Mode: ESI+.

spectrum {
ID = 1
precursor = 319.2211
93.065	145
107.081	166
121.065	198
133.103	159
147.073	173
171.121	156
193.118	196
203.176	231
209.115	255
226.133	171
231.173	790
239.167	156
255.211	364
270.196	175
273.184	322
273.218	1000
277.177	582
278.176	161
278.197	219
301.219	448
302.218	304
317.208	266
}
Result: Losses from the precursor: CH2O2 to 273.218. Candidate ion formulas, none certain: C15H31N2O5+ (score 0.50, explains 68%). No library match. Eluted at 4.3 min.

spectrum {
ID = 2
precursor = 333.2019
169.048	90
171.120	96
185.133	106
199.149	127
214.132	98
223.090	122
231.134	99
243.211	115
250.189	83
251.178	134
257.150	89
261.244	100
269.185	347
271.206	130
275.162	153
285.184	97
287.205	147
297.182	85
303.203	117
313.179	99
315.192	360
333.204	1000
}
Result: Tentative composition C20H29O4+. This scan alone may not settle the call. Eluted at 4.3 min.

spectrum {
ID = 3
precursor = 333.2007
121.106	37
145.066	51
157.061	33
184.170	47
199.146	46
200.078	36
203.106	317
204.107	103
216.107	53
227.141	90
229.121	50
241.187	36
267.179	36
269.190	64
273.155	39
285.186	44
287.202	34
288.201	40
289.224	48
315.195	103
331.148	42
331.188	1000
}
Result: Tentative composition C20H27O4+. What was isolated is the M+2 isotope of that ion. Eluted at 4.4 min.

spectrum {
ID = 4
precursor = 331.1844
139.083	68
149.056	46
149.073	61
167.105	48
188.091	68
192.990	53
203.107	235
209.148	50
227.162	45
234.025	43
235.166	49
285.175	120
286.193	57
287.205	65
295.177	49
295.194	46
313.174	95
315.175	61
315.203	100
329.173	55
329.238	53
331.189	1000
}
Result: Losses from the precursor: H2O to 313.174. No confident formula. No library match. Eluted at 4.4 min.

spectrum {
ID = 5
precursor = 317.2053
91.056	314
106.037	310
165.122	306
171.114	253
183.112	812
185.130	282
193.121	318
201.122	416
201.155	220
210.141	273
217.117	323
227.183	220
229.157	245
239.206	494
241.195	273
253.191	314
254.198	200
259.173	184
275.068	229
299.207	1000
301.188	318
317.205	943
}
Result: Losses from the precursor: CH2O2 + H2O to 253.191. No confident formula. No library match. Eluted at 4.4 min.

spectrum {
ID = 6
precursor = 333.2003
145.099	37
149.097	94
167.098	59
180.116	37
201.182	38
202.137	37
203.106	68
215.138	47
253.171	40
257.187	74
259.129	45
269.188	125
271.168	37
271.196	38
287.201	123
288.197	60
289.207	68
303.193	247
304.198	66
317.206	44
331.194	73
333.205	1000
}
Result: Tentative composition C20H27O4+. What was isolated is the M+2 isotope of that ion. Eluted at 4.4 min.

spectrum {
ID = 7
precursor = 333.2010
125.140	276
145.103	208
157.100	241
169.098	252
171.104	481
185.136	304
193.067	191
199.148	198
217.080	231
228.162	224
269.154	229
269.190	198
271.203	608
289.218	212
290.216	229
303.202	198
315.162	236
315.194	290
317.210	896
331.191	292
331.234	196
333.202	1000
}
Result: Candidate ion formulas, none certain: C15H29N2O6+ (score 0.35, explains 50%). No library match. Eluted at 4.5 min.

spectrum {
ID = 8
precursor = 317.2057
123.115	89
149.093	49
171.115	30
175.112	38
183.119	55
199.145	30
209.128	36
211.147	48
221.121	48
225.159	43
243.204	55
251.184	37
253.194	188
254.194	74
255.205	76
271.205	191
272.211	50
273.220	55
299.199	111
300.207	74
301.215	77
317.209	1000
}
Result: Tentative composition C15H29N2O5+. This spectrum alone may not be enough to confirm it. Eluted at 4.5 min.

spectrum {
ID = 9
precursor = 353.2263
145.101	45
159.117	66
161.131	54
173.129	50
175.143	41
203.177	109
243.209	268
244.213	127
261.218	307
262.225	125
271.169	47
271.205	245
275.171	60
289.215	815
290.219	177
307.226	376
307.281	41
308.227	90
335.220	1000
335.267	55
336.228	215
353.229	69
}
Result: Tentative composition C20H31O5+. What was isolated is the M+2 isotope of that ion. Eluted at 4.5 min.

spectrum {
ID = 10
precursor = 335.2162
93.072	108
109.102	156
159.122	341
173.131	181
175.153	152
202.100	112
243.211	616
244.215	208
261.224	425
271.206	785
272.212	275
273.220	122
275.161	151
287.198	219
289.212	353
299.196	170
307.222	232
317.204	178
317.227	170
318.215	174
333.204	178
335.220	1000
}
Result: Losses from the precursor: H2O to 317.204, CO to 307.222, 2 H2O to 299.196, CH2O2 to 289.212. Fragments with one fitting formula: 109.102 C8H13+. No confident formula. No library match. Eluted at 4.5 min.

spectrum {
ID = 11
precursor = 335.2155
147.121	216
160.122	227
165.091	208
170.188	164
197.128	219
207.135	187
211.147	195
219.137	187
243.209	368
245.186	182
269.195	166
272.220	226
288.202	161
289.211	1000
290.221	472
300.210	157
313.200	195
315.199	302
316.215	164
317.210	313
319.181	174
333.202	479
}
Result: Losses from the precursor: CH2O2 to 289.211. Candidate ion formulas, none certain: C15H31N2O6+ (score 0.53, explains 65%). Top candidate: [M+H]+ of C15H30N2O6. If C15H31N2O6+: peaks explained: 317.210 C15H29N2O5+, 289.211 C14H29N2O4+, 245.186 C12H25N2O3+, 243.209 C13H27N2O2+, 219.137 C14H19O2+, 207.135 C8H19N2O4+, 165.091 C10H13O2+. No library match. Eluted at 4.5 min.

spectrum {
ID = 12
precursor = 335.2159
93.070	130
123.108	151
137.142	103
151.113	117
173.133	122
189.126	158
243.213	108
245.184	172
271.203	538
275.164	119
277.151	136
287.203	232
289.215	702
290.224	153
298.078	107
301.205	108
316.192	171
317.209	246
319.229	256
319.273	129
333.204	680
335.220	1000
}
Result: Fragments with one fitting formula: 151.113 C10H15O+, 93.070 C7H9+. No confident formula. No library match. Eluted at 4.6 min.

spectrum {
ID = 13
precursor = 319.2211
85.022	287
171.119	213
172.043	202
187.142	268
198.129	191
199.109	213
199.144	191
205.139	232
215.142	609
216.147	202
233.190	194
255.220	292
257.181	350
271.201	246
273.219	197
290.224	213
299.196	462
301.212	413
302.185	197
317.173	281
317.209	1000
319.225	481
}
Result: Losses from the precursor: H2O to 301.212. Candidate ion formulas, none certain: C15H31N2O5+ (score 0.42, explains 48%). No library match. Eluted at 4.6 min.

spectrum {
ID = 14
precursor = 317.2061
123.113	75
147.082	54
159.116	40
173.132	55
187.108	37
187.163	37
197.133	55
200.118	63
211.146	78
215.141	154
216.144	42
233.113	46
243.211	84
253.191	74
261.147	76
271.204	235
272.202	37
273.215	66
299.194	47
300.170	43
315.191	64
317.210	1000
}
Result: Tentative composition C20H29O3+. Eluted at 4.6 min.

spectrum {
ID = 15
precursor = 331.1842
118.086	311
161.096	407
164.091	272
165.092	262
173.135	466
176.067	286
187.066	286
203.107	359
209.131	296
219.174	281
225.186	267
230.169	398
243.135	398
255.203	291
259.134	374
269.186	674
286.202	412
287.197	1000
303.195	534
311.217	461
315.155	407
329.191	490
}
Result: Losses from the precursor: CO2 to 287.197. Fragments with one fitting formula: 118.086 C5H12NO2+. No confident formula. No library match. Eluted at 4.6 min.

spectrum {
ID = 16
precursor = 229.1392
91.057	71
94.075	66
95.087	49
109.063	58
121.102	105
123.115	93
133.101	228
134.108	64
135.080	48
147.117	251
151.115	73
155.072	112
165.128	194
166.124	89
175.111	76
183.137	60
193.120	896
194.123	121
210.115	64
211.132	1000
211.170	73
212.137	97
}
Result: Fragments with one fitting formula: 166.124 C10H16NO+, 121.102 C9H13+. No confident formula. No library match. Eluted at 4.6 min.

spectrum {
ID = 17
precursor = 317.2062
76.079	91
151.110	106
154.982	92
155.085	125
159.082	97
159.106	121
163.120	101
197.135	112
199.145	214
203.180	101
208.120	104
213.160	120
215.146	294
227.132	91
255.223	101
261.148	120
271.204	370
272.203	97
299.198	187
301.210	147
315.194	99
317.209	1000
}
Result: Losses from the precursor: H2O to 299.198. No confident formula. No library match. Eluted at 4.6 min.

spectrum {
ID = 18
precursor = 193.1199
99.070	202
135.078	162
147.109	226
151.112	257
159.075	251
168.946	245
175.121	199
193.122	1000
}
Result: Tentative composition C12H17O2+. Possibly formed in the source. Much of the strong signal is not assigned to this ion. Eluted at 4.6 min.

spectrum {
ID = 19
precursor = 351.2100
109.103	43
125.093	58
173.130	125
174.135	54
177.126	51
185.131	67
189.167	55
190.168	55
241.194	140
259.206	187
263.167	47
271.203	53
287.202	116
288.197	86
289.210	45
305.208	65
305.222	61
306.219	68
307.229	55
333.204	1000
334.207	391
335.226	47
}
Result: Tentative composition C20H29O5+. What was isolated is the M+2 isotope of that ion. Eluted at 4.6 min.

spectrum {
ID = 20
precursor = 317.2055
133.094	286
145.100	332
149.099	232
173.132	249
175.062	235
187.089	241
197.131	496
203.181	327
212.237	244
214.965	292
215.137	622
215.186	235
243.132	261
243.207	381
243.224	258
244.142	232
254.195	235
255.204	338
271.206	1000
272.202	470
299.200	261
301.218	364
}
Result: Losses from the precursor: C2H2O3 to 243.207. No confident formula. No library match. Eluted at 4.6 min.

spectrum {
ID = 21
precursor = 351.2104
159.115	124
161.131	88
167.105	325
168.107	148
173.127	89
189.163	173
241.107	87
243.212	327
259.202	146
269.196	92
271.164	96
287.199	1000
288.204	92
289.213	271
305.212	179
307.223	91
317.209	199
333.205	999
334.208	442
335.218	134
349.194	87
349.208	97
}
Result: Tentative composition C20H29O5+. What was isolated is the M+2 isotope of that ion. Eluted at 4.7 min.

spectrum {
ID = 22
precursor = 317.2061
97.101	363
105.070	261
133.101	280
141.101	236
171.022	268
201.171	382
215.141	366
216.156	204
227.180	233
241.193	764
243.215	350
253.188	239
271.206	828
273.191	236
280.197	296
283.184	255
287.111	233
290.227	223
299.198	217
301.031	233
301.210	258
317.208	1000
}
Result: Tentative composition C15H29N2O5+. This spectrum alone may not be enough to confirm it. Eluted at 4.7 min.

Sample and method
Source: Homo sapiens
MS platform: maXis
Preparation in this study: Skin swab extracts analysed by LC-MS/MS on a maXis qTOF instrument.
Material: skin swab extract
Study: skin swabs
Tags: skin swabs, lesions
